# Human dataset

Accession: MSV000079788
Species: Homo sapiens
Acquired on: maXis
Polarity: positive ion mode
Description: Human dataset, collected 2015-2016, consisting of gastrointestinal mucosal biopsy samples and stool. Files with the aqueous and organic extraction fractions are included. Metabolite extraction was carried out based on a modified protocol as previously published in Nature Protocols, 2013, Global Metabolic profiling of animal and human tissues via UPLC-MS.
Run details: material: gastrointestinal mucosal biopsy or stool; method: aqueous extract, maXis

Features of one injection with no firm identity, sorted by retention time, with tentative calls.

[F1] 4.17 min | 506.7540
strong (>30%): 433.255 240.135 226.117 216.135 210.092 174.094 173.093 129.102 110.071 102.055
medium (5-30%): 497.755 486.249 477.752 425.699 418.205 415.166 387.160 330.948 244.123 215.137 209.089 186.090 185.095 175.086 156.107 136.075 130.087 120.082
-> Low-mass fragments fit 130.087 C6H12NO2+, 102.055 C4H8NO2+.

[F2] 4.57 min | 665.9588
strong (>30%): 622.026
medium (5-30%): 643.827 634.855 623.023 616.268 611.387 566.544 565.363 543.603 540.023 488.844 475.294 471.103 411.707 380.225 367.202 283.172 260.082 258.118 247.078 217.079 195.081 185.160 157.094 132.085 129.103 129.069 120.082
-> Low-mass fragments fit 129.103 C6H13N2O+, 129.069 C10H9+.

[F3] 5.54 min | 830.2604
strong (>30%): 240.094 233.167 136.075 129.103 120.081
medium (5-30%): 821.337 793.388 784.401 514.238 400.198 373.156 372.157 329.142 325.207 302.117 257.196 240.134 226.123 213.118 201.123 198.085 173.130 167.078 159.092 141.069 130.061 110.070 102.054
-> Low-mass fragments fit 141.069 C11H9+, 129.103 C6H13N2O+, 120.081 C8H10N+, 102.054 C4H8NO2+. Possible markers: 120.081 (phenylalanine immonium).

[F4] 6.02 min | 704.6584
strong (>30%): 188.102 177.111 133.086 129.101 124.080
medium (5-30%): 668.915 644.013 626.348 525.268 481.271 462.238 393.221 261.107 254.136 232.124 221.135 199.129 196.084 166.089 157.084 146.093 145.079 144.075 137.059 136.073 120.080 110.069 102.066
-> Low-mass fragments fit 144.075 C5H10N3O2+, 120.080 C8H10N+.

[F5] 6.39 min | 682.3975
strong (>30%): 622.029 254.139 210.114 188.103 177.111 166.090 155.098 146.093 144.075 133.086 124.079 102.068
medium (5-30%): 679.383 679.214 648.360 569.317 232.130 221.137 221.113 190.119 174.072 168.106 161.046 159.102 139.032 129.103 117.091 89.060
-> Low-mass fragments fit 144.075 C5H10N3O2+, 129.103 C6H13N2O+, 89.060 C4H9O2+. Possible markers: 89.060 (polyethylene glycol unit).

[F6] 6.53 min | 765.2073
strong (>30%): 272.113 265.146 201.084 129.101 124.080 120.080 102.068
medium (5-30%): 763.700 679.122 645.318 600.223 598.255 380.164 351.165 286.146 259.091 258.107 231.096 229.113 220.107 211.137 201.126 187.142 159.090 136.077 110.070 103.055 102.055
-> Low-mass fragments fit 120.080 C8H10N+, 103.055 C8H7+, 102.055 C4H8NO2+. Possible markers: 120.080 (phenylalanine immonium).

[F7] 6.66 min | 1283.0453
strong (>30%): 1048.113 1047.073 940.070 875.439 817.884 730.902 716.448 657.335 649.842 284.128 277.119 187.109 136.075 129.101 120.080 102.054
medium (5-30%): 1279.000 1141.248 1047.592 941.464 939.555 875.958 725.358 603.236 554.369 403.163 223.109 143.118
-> Low-mass fragments fit 143.118 C7H15N2O+, 120.080 C8H10N+, 102.054 C4H8NO2+. Possible markers: 120.080 (phenylalanine immonium).

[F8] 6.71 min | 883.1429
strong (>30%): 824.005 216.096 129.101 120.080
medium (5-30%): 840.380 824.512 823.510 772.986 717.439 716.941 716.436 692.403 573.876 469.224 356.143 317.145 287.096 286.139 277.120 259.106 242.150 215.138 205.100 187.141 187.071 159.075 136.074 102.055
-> Low-mass fragments fit 120.080 C8H10N+, 102.055 C4H8NO2+. Possible markers: 120.080 (phenylalanine immonium).
